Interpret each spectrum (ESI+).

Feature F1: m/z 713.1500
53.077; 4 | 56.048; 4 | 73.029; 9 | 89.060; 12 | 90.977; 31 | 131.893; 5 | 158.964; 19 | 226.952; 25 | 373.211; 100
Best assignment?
Low-mass fragments fit 89.060 C4H9O2+, 73.029 C3H5O2+. No confident formula. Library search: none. Eluted at 7.6 min.

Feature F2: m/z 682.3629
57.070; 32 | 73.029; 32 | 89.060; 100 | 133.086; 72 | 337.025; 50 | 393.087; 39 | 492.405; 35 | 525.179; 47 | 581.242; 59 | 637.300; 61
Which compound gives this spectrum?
Low-mass fragments fit 133.086 C6H13O3+, 89.060 C4H9O2+, 73.029 C3H5O2+, 57.070 C4H9+. Commonly read as 133.086 (polyethylene glycol unit), 89.060 (polyethylene glycol unit), though other structures fit. No confident formula. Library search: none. Eluted at 7.9 min.

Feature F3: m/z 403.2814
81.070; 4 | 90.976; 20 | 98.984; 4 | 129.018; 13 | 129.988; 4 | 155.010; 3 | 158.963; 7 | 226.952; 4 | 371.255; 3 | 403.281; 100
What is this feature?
Neutral losses: CH4O to 371.255. Low-mass fragments fit 81.070 C6H9+. No confident formula. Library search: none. Eluted at 7.8 min.

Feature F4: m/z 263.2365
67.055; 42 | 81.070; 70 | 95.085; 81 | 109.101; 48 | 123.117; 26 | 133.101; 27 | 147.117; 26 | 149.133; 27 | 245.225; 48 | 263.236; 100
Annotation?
Ion formula C18H31O+; adduct and structure open. Class: Fatty Acyls. Eluted at 7.7 min.
Peaks:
- 67.055 C5H7+
- 81.070 C6H9+
- 95.085 C7H11+
- 109.101 C8H13+
- 123.117 C9H15+
- 133.101 C10H13+
- 147.117 C11H15+
- 149.133 C11H17+
- 245.225 C18H29+
- 263.236 precursor

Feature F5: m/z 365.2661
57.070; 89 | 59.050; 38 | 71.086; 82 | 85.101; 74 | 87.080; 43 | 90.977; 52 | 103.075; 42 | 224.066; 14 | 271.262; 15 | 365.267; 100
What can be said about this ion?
Ion formula probably C20H38NaO4+. Another ion of the same compound would help confirm this. Eluted at 7.7 min.
Peaks:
- 57.070 C4H9+
- 59.050 C3H7O+
- 71.086 C5H11+
- 85.101 C6H13+
- 87.080 C5H11O+
- 103.075 C5H11O2+
- 271.262 C17H35O2+
- 365.267 precursor

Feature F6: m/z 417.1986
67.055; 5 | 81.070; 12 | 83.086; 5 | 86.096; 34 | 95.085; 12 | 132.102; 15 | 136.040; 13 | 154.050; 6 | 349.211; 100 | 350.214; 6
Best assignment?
Low-mass fragments fit 154.050 C7H8NO3+, 132.102 C6H14NO2+, 95.085 C7H11+, 86.096 C5H12N+, 83.086 C6H11+, 81.070 C6H9+. Commonly read as 86.096 (leucine or isoleucine immonium), though other structures fit. No confident formula. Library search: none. Eluted at 7.7 min.

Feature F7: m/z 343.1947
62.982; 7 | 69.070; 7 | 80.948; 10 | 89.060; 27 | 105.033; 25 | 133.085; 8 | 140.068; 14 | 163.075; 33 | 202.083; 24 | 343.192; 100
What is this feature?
Low-mass fragments fit 89.060 C4H9O2+, 69.070 C5H9+. Commonly read as 89.060 (polyethylene glycol unit), though other structures fit. No confident formula. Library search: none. Eluted at 7.7 min.

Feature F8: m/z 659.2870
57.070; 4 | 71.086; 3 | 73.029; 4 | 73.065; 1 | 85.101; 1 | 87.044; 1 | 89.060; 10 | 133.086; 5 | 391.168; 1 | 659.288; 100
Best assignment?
Tentatively CC(C)(C)c1ccc(OP2(=O)OCC3(CO2)COP(=O)(Oc2ccc(C(C)(C)C)cc2C(C)(C)C)OC3)c(C(C)(C)C)c1 (C33H50O8P2, [M+Na]+). Another ion of the same compound would help confirm this. Eluted at 7.9 min.
Peaks:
- 57.070 C4H9+
- 71.086 C5H11+
- 73.029 C3H5O2+
- 73.065 C4H9O+
- 85.101 C6H13+
- 87.044 C4H7O2+
- 391.168 C21H28O5P+
- 659.288 precursor

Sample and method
Acquired on: Q Exactive
Preparation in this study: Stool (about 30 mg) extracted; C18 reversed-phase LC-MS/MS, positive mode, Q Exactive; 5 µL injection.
This injection: method: C18 reversed-phase, positive mode, Q Exactive; run type: pooled QC
Project: SEED - Hyperbaric
Tags: stool
